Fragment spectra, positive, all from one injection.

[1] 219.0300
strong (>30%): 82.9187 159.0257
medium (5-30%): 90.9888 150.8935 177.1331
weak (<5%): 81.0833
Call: Reads as inorganic or metal-containing ion. A better scan would help confirm this. Eluted at 106 s.

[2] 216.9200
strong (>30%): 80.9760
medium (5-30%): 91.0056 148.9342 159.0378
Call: Reads as inorganic or metal-containing ion. Eluted at 105 s.

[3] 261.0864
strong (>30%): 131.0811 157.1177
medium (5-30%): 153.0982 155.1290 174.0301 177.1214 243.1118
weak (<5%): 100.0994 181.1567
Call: Composition C8H18N2NaO4S+; not identified further. A better scan would help confirm this. Eluted at 107 s.

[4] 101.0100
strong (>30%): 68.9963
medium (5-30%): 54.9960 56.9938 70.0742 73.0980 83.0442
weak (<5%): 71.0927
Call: Reads as inorganic or metal-containing ion. A better scan would help confirm this. Eluted at 98 s.

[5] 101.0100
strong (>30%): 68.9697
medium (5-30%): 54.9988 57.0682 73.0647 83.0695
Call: Reads as inorganic or metal-containing ion. A better scan would help confirm this. Eluted at 92 s.

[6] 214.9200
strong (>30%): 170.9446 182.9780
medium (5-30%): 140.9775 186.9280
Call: Reads as inorganic or metal-containing ion. Eluted at 94 s.

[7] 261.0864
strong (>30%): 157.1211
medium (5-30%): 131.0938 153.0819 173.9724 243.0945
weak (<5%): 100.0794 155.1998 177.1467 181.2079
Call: Composition C8H18N2NaO4S+; not identified further. A better scan would help confirm this. Eluted at 109 s.

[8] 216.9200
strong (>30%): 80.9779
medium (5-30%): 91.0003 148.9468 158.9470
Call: Reads as inorganic or metal-containing ion. Eluted at 104 s.

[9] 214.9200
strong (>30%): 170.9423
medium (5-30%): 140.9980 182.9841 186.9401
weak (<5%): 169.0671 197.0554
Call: Reads as inorganic or metal-containing ion. A better scan would help confirm this. Eluted at 96 s.

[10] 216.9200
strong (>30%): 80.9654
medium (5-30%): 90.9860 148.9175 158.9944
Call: Reads as inorganic or metal-containing ion. A better scan would help confirm this. Eluted at 108 s.

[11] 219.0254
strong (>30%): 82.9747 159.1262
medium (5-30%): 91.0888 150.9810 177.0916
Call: Reads as inorganic or metal-containing ion. A better scan would help confirm this. Eluted at 109 s.

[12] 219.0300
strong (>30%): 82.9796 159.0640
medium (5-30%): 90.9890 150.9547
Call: Reads as inorganic or metal-containing ion. A better scan would help confirm this. Eluted at 108 s.

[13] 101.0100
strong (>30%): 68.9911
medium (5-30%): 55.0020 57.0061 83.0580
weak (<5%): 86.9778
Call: Reads as inorganic or metal-containing ion. A better scan would help confirm this. Eluted at 91 s.

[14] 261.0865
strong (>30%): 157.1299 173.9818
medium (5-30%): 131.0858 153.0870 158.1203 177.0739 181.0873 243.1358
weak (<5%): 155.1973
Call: Composition C8H18N2NaO4S+; not identified further. A better scan would help confirm this. Eluted at 111 s.

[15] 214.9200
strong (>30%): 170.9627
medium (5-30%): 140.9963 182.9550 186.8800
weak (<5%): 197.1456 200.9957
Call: Reads as inorganic or metal-containing ion. A better scan would help confirm this. Eluted at 95 s.

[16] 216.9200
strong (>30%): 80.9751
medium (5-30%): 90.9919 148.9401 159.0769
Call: Reads as inorganic or metal-containing ion. Eluted at 106 s.

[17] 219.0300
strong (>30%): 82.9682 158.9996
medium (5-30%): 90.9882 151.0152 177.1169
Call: Reads as inorganic or metal-containing ion. A better scan would help confirm this. Eluted at 107 s.

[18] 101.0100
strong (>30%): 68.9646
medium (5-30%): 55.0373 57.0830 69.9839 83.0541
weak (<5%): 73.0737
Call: Reads as inorganic or metal-containing ion. A better scan would help confirm this. Eluted at 97 s.

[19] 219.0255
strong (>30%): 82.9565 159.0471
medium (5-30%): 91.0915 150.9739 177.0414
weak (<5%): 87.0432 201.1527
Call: Reads as inorganic or metal-containing ion. A better scan would help confirm this. Eluted at 111 s.

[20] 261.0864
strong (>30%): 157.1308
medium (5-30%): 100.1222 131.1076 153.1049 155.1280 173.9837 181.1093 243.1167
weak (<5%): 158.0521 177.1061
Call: Composition C8H18N2NaO4S+; not identified further. A better scan would help confirm this. Eluted at 110 s.

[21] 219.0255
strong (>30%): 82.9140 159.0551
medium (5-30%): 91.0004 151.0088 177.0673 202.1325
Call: Reads as inorganic or metal-containing ion. A better scan would help confirm this. Eluted at 110 s.

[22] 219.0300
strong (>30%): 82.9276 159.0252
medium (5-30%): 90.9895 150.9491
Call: Reads as inorganic or metal-containing ion. A better scan would help confirm this. Eluted at 106 s.

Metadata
Sample origin: Homo sapiens
Instrument: LTQ Orbitrap Velos (Thermo Scientific)
Material: maternal plasma
Dataset: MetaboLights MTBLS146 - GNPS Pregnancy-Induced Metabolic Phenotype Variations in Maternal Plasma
Tags: Homo sapiens
